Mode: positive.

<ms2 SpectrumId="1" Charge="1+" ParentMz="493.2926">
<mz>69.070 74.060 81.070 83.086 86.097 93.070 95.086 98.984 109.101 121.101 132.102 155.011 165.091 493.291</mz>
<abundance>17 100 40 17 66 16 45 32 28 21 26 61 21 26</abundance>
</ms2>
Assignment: Small ions: 165.091 C10H13O2+, 132.102 C6H14NO2+, 109.101 C8H13+, 95.086 C7H11+, 93.070 C7H9+, 86.097 C5H12N+, 83.086 C6H11+, 81.070 C6H9+, 74.060 C3H8NO+, 69.070 C5H9+. No formula scored well. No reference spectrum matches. Elutes at 6.0 min.

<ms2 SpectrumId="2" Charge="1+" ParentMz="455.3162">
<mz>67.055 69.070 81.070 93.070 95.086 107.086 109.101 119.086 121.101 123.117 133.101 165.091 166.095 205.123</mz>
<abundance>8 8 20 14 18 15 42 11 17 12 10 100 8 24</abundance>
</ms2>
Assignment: Tentatively 13'-carboxy-alpha-tocotrienol, CC(=CCCC(C)=CCCC1(C)CCc2c(C)c(O)c(C)c(C)c2O1)CCC=C(C)C(=O)O or a related isomer (C29H42O4, [M+H]+). Class: Prenol lipids. Confidence 0.51. Elutes at 5.3 min.
Chance of each structure for C29H42O4 [M+H]+: 13'-carboxy-alpha-tocotrienol, CC(=CCCC(C)=CCCC1(C)CCc2c(C)c(O)c(C)c(C)c2O1)CCC=C(C)C(=O)O: 34%; CC(=CCCC1(C)CCc2cc(O)c(C)c(C)c2O1)CCC=C(C)CC(C)C=C(C)C(=O)O: 7%; other: 59%
Peaks: m/z 205.123 C13H17O2+; m/z 165.091 C10H13O2+; m/z 133.101 C10H13+; m/z 123.117 C9H15+; m/z 119.086 C9H11+; m/z 109.101 C8H13+; m/z 107.086 C8H11+; m/z 95.086 C7H11+; m/z 93.070 C7H9+; m/z 81.070 C6H9+; m/z 69.070 C5H9+; m/z 67.055 C5H7+

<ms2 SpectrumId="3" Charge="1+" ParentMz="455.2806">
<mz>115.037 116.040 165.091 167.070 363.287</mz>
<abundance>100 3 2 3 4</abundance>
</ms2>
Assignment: No formula scored well. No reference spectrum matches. Elutes at 5.8 min.

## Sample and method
Sample origin: Mus musculus
Instrument: Q Exactive
Preparation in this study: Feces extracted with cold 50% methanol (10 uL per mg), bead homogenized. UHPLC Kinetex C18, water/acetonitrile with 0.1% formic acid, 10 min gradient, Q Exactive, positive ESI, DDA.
Method: C18 positive mode DDA Q Exactive
Material: feces
Dataset: Maternal Infant Mouse Antibiotics
Accession: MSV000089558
